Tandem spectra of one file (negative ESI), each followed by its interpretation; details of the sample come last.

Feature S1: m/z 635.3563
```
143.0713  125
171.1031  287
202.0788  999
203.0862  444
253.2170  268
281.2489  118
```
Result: Unknown. Observed at 0.7 min. Energy setting: 30.

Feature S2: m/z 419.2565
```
61.9884  71
135.0121  79
152.9960  137 = C3H6O5P-
202.0788  208
203.0862  90
283.2644  999 = C18H35O2- (loss of C3H5O4P)
284.2677  109
```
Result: Tentatively CPA(18:0/0:0), CCCCCCCCCCCCCCCCCC(=O)OCC1COP(=O)(O)O1 or a related isomer (C21H41O6P, [M-H]-). Likely class: Glycerophospholipids. Observed at 0.7 min. Energy setting: 30.
Candidates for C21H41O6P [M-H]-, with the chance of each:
CPA(18:0/0:0), CCCCCCCCCCCCCCCCCC(=O)OCC1COP(=O)(O)O1: 0.56
not listed: 0.44

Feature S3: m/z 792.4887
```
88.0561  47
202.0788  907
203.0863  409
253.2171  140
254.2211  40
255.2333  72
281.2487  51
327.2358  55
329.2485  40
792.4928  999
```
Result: Best ion formula, uncertain: C44H72O10P-. Observed at 0.7 min. Energy setting: 30.

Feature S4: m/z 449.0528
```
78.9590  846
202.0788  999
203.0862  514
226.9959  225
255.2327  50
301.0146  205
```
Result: No confident match or formula. Observed at 0.7 min. Energy setting: 30.

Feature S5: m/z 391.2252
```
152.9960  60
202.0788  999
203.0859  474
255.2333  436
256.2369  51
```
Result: Best ion formula, uncertain: C19H36O6P-. Observed at 0.7 min. Energy setting: 30.

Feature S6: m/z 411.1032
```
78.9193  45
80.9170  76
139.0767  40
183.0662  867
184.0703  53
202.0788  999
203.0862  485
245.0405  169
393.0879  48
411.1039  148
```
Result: Candidate ion formulas, none certain: C17H19N2O10- (score 0.39, explains 77%). Observed at 0.8 min. Energy setting: 30.

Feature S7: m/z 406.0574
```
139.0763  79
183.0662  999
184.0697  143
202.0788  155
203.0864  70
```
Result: Candidate ion formulas, none certain: C13H18N3O8P2- (score 0.65, explains 91%). If right, neutral C13H19N3O8P2, [M-H]-. Under C13H18N3O8P2-: fragments: 183.0662 C9H11O4-, 139.0763 C8H11O2-. The spectrum may be mixed. Observed at 0.8 min. Energy setting: 30.

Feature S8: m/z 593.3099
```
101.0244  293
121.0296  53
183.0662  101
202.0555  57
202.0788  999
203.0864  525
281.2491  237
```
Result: Candidate ion formulas, none certain: C28H50O11P- (score 0.77, explains 91%); C35H45O8- (score 0.10, explains 85%). If right, neutral C28H51O11P, [M-H]-. Under C28H50O11P-: fragment formulas: 281.2491 C18H33O2-, 183.0662 C9H11O4-, 121.0296 C7H5O2-, 101.0244 C4H5O3-. Observed at 0.8 min. Energy setting: 30.

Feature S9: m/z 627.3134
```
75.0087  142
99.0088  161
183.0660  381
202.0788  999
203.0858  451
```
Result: Candidate ion formulas, none certain: C30H47N2O12- (score 0.33, explains 87%); C42H43O5- (score 0.09, explains 87%). Observed at 0.8 min. Energy setting: 30.

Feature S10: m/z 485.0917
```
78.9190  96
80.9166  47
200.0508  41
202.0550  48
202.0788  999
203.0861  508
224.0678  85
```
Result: Candidate ion formulas, none certain: C25H17N4O5S- (score 0.15, explains 70%). Observed at 0.8 min. Energy setting: 30.

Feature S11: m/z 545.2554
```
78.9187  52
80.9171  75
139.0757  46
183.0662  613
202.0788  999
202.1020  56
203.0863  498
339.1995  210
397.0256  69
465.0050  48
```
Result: Not annotated. Observed at 0.8 min. Energy setting: 30.

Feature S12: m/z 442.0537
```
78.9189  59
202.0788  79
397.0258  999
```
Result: Probably not a sample metabolite as such: copper adduct ion, CuC13H21N3O10-. Observed at 0.8 min. Energy setting: 30.

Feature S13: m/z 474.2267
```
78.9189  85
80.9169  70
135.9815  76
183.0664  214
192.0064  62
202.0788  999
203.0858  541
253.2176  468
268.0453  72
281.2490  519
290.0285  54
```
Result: Candidate ion formulas, none certain: C22H37NO8P- (score 0.85, explains 76%). If right, neutral C22H38NO8P, [M-H]-. Under C22H37NO8P-: fragments: 281.2490 C18H33O2-, 253.2176 C16H29O2-, 192.0064 C5H7NO5P-, 183.0664 C9H11O4-, 135.9815 C2H3NO4P-. The spectrum may be mixed. Observed at 0.8 min. Energy setting: 30.

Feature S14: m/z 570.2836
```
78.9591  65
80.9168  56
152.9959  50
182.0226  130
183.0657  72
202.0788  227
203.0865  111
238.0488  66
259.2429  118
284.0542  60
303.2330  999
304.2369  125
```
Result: Candidate ion formulas, none certain: C28H45NO9P- (score 0.87, explains 81%). If right, neutral C28H46NO9P, [M-H]-. Under C28H45NO9P-: fragment formulas: 303.2330 C20H31O2-, 284.0542 C8H15NO8P-, 259.2429 C19H31-, 238.0488 C7H13NO6P-, 183.0657 C9H11O4-, 182.0226 C4H9NO5P-, 152.9959 C3H6O5P-, 78.9591 O3P-. Observed at 0.8 min. Energy setting: 30.

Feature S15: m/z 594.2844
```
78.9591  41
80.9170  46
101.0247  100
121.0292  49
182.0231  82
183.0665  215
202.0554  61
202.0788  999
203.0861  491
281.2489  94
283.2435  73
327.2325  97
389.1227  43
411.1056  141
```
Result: Candidate ion formulas, none certain: C30H45NO9P- (score 0.51, explains 87%). If right, neutral C30H46NO9P, [M-H]-. Under C30H45NO9P-: main product ions: 327.2325 C22H31O2-, 283.2435 C21H31-, 281.2489 C18H33O2-, 183.0665 C9H11O4-, 182.0231 C4H9NO5P-, 121.0292 C7H5O2-, 101.0247 C4H5O3-, 78.9591 O3P-. Observed at 0.8 min. Energy setting: 30.

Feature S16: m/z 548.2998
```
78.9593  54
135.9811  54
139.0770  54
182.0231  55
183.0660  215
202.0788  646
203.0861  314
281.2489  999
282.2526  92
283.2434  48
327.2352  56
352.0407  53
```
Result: Candidate ion formulas, none certain: C26H47NO9P- (score 0.87, explains 76%). If right, neutral C26H48NO9P, [M-H]-. Under C26H47NO9P-: main product ions: 283.2434 C21H31-, 281.2489 C18H33O2-, 183.0660 C9H11O4-, 182.0231 C4H9NO5P-, 139.0770 C8H11O2-, 135.9811 C2H3NO4P-, 78.9593 O3P-. Observed at 0.8 min. Energy setting: 30.

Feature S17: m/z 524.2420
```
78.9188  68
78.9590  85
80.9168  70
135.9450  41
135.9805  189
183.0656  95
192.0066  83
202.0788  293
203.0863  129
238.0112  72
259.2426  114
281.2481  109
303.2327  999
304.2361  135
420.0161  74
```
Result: Candidate ion formulas, none certain: C28H34N3O7- (score 0.13, explains 77%); C27H39ClNO7- (score 0.10, explains 76%); C25H38N3O7S- (score 0.10, explains 77%). Observed at 0.8 min. Energy setting: 30.

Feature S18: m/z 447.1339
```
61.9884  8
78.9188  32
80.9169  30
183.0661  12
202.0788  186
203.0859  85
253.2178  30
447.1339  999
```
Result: Candidate ion formulas, none certain: C19H29O8P2- (score 0.59, explains 63%); C20H23N4O6S- (score 0.41, explains 63%). If right, neutral C19H30O8P2, [M-H]-. Under C19H29O8P2-: main product ions: 253.2178 C16H29O2-, 183.0661 C9H11O4-. Observed at 0.8 min. Energy setting: 30.

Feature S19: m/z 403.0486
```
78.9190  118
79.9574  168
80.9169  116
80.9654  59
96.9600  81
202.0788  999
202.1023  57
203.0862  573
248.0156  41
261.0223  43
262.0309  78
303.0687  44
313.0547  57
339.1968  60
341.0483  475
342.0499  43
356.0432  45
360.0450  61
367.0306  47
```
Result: Candidate ion formulas, none certain: C19H15O8S- (score 0.26, explains 67%). Observed at 0.8 min. Energy setting: 30.

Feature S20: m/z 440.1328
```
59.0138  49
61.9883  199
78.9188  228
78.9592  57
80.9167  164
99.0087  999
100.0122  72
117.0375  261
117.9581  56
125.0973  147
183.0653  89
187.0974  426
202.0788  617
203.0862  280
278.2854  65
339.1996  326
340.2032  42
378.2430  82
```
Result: Not annotated. Observed at 0.8 min. Energy setting: 30.

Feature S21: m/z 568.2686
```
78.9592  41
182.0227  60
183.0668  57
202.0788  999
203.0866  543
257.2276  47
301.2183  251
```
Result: Candidate ion formulas, none certain: C28H43NO9P- (score 0.71, explains 76%); C35H38NO6- (score 0.11, explains 71%). If right, neutral C28H44NO9P, [M-H]-. Under C28H43NO9P-: fragment formulas: 301.2183 C20H29O2-, 257.2276 C19H29-, 183.0668 C9H11O4-, 182.0227 C4H9NO5P-, 78.9592 O3P-. Observed at 0.8 min. Energy setting: 30.

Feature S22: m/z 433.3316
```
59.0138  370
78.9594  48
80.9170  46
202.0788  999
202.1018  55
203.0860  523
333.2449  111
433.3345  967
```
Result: Candidate ion formulas, none certain: C27H45O4- (score 0.88, explains 55%). If right, neutral C27H46O4, [M-H]-. Observed at 0.8 min. Energy setting: 30.

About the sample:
MS platform: Thermo Orbitrap Exploris 120
Run type: pooled QC
Sample metadata: chromatography: HILIC; ACQUITY UPLC BEH Amide (150 x 2.1 mm, 1.7 μm); material: Tumor cells
Title: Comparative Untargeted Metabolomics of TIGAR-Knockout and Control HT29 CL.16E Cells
